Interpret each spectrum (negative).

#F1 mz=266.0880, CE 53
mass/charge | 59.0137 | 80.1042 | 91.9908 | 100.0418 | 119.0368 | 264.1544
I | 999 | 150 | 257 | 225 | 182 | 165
ion | C2H3O2- | - | - | - | C7H5NO-• | -
Tentative composition C9H16NO8-. This scan alone may not settle the call. (p = 0.80). Eluted at 511 s.

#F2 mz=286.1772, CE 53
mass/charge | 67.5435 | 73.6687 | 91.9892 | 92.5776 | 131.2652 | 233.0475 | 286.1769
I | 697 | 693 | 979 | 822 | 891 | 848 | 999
Composition C13H24N3O4-; not identified further. This scan alone may not settle the call. Some main peaks are unassigned, so the spectrum may be mixed. Eluted at 505 s.

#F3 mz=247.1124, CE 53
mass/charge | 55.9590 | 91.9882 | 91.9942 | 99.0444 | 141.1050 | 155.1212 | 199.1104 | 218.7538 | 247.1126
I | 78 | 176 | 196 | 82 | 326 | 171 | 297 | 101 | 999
Composition C10H19N2O3S-; not identified further. This scan alone may not settle the call. Eluted at 511 s.

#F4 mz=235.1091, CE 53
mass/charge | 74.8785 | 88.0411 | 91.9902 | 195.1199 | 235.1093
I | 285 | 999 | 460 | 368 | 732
ion | - | C3H6NO2- | - | - | C12H15N2O3- (precursor)
Tentative composition C12H15N2O3-. This scan alone may not settle the call. (p = 0.69). Eluted at 517 s.
Structure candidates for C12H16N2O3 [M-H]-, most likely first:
- 0.07 2-[(3,5-dimethylphenyl)carbamoylamino]propanoic acid, Cc1cc(C)cc(NC(=O)NC(C)C(=O)O)c1
- 0.04 2-[(3,4-dimethylphenyl)carbamoylamino]propanoic acid, Cc1ccc(NC(=O)NC(C)C(=O)O)cc1C
- 0.04 2-[(2,4-dimethylphenyl)carbamoylamino]propanoic acid, Cc1ccc(NC(=O)NC(C)C(=O)O)c(C)c1
- 0.04 2-[(2,6-dimethylphenyl)carbamoylamino]propanoic acid, Cc1cccc(C)c1NC(=O)NC(C)C(=O)O
- 0.81 none of these

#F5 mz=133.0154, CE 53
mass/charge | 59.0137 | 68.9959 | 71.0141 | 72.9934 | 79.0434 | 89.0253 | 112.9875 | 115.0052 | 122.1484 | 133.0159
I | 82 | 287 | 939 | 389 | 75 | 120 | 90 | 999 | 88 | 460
Tentative composition C5HN4O-. This scan alone may not settle the call. Some main peaks are unassigned, so the spectrum may be mixed. Eluted at 488 s.

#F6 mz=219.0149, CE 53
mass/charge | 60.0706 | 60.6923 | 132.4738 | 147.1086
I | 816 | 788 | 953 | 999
Tentative composition C7H7O8-. This scan alone may not settle the call. Some main peaks are unassigned, so the spectrum may be mixed. Eluted at 485 s.

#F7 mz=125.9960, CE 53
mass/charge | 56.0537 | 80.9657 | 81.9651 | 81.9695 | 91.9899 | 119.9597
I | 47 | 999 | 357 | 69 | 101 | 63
Likely inorganic or metal-containing ion. (p = 0.80). Eluted at 489 s.

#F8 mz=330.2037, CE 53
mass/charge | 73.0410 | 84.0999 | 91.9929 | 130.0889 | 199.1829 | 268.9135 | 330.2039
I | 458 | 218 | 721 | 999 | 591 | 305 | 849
Composition C15H28N3O5-; not identified further. This scan alone may not settle the call. Some main peaks are unassigned, so the spectrum may be mixed. Eluted at 505 s.

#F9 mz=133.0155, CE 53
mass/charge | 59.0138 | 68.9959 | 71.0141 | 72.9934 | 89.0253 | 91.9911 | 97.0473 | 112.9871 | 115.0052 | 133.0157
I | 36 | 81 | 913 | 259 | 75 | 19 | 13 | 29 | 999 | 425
Precursor loses H2O to 115.0052, C2H4O2 to 72.9934. Fragments with one fitting formula: 72.9934 C2HO3-, 71.0141 C3H3O2-. No confident formula. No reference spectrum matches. Eluted at 511 s.

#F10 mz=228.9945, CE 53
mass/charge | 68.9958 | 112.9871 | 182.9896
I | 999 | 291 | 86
ion | CF3- | - | C3HF6O2- (CH2O2 lost)
Tentative composition C4H3F6O4-. (p = 0.84). Eluted at 485 s.

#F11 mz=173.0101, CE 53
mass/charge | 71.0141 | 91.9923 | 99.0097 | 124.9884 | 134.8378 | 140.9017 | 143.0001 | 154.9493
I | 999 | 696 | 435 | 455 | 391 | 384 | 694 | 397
Likely formula C6H6O6 ([M-H]-, ion C6H5O6-). Eluted at 517 s.

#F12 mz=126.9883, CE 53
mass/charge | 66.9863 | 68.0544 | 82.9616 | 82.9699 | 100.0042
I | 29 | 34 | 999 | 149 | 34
Likely inorganic or metal-containing ion. (p = 0.65). Eluted at 485 s.

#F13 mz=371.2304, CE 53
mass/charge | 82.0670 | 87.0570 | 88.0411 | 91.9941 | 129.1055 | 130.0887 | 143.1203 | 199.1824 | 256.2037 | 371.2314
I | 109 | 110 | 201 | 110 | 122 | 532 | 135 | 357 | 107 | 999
ion | C5H8N- | C3H7N2O- | C3H6NO2- | - | - | - | - | C11H23N2O- | C13H26N3O2- | C17H31N4O5- (precursor)
Likely formula C17H32N4O5 ([M-H]-, ion C17H31N4O5-). (p = 0.76). Eluted at 511 s.

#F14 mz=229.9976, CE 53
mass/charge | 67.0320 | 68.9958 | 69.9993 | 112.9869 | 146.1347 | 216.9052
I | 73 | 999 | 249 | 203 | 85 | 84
Composition C4H3F6O4-; not identified further. Class: Organooxygen compounds. The selected precursor is its M+1 isotope peak. (p = 0.95). Eluted at 508 s.

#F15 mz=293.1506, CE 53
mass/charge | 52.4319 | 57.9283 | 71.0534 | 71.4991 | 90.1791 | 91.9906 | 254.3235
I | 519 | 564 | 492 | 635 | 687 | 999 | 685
Tentative composition C15H21N2O4-. Some main peaks are unassigned, so the spectrum may be mixed. Eluted at 502 s.

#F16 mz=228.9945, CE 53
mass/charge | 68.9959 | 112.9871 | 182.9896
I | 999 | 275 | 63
ion | CF3- | - | C3HF6O2- (CH2O2 lost)
Tentative composition C4H3F6O4-. (p = 0.84). Eluted at 508 s.

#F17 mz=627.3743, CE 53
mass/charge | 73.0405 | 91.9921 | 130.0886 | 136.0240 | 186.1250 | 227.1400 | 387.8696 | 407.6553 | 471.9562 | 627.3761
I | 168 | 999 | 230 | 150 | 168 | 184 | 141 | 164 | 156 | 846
Fragments with one fitting formula: 73.0405 C2H5N2O-. No confident formula. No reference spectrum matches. Eluted at 498 s.

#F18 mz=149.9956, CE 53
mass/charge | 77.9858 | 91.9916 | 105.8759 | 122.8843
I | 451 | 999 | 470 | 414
Likely inorganic or metal-containing ion. (p = 0.65). Eluted at 502 s.

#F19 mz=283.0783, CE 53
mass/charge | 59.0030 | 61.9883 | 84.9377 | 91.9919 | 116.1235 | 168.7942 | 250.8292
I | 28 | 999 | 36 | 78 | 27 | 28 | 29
Tentative composition C8H15N2O9-. This scan alone may not settle the call. (p = 0.77). Eluted at 515 s.

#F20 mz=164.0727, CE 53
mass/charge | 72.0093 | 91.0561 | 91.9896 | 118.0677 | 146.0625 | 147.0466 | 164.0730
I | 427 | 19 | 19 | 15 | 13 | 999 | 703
Precursor loses NH3 to 147.0466. Fragments with one fitting formula: 72.0093 C2H2NO2-. No confident formula. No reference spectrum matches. Eluted at 498 s.

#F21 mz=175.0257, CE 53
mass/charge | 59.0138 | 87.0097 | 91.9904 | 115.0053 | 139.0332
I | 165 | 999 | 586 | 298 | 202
Possibly a dimer of the ion at 87.0097. Precursor loses C2H4O2 to 115.0053. Fragments with one fitting formula: 59.0138 C2H3O2-. No confident formula. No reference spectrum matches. Eluted at 504 s.

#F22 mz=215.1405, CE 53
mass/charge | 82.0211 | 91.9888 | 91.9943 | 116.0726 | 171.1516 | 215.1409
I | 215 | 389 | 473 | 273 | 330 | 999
Tentative composition C10H19N2O3-. Eluted at 492 s.

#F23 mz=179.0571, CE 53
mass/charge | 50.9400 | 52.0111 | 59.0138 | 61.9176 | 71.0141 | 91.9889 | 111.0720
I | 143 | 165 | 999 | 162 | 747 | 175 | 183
Fragments with one fitting formula: 71.0141 C3H3O2-, 59.0138 C2H3O2-. Formula candidates: C7H7N4O2- (score 0.34, explains 48%). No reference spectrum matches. Eluted at 501 s.

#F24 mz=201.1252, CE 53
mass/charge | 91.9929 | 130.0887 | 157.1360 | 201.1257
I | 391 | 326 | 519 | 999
Tentative composition C9H17N2O3-. This scan alone may not settle the call. Eluted at 518 s.

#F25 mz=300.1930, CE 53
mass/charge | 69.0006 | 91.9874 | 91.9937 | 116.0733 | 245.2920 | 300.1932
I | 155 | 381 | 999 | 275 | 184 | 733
Composition C14H26N3O4-; not identified further. This scan alone may not settle the call. Some main peaks are unassigned, so the spectrum may be mixed. Eluted at 492 s.

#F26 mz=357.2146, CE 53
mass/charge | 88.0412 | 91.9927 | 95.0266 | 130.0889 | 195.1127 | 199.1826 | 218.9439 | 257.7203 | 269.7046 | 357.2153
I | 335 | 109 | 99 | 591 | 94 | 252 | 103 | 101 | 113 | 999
Likely formula C16H30N4O5 ([M-H]-, ion C16H29N4O5-). Eluted at 512 s.

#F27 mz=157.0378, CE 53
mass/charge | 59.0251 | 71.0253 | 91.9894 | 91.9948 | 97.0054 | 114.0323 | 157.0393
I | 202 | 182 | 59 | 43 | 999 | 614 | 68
Precursor loses HNCO to 114.0323. Fragments with one fitting formula: 71.0253 C2H3N2O-. No confident formula. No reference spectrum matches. Eluted at 505 s.

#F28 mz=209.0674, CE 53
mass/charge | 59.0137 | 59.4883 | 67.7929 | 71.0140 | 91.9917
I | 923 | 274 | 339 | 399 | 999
Likely formula C7H14O7 ([M-H]-, ion C7H13O7-). Eluted at 511 s.

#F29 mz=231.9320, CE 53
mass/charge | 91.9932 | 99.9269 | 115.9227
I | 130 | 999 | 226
Likely inorganic or metal-containing ion. This scan alone may not settle the call. (p = 0.78). Eluted at 518 s.

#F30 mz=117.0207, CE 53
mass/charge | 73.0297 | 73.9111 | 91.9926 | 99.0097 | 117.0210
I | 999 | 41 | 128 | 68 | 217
Tentative composition C5HN4-. Another ion of the same compound would help confirm this. Eluted at 501 s.

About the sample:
Mass spectrometer: Thermo Q Exactive Orbitrap
Study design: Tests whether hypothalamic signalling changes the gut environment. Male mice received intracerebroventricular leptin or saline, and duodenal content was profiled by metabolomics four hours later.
Run type: pooled QC
Run details: material: Duodenum; treatment group: Quality Control; sample source: Quality Control
Project: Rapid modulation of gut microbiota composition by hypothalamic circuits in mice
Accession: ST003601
